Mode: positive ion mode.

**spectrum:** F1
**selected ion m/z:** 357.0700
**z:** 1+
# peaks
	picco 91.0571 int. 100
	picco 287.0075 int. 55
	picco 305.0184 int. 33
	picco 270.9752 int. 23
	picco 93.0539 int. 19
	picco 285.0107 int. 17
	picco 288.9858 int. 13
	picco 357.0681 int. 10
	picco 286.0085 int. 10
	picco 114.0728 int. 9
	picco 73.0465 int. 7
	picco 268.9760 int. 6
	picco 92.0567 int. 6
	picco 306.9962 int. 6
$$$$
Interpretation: Formula candidates: C18H14FN2O3S+, score 0.14. Retention 25.9 min.

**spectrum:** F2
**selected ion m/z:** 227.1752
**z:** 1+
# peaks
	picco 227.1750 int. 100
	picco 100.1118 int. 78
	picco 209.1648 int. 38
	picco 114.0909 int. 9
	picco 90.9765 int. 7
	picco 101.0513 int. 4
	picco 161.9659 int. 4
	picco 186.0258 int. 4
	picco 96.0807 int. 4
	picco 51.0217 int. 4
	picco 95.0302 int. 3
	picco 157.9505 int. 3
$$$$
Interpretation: Ion C12H23N2O2+, likely [M+H]+ of C12H22N2O2; structure open. (p = 0.82). Retention 23.3 min.
Chance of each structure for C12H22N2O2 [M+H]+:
1,8-diazacyclotetradecane-2,7-dione, O=C1CCCCC(=O)NCCCCCCN1 37%
other 63%
Peak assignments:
227.1750 C12H23N2O2+ (precursor)
209.1648 C12H21N2O+ (H2O lost)
114.0909 C6H12NO+ (C6H11NO lost)
100.1118 C6H14N+ (C6H9NO2 lost)
96.0807 C6H10N+ (C6H13NO2 lost)

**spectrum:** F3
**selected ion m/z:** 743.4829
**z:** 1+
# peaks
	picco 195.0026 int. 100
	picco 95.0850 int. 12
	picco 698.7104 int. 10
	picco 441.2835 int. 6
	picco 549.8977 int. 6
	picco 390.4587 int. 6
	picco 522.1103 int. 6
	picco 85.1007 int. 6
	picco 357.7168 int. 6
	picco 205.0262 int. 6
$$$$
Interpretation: Ion formula probably C38H73NaO10P+. Retention 22.7 min.
Peak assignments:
441.2835 C24H41O7+
195.0026 C3H9NaO6P+
95.0850 C7H11+
85.1007 C6H13+

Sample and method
MS platform: Q Exactive
Run type: blank
Project: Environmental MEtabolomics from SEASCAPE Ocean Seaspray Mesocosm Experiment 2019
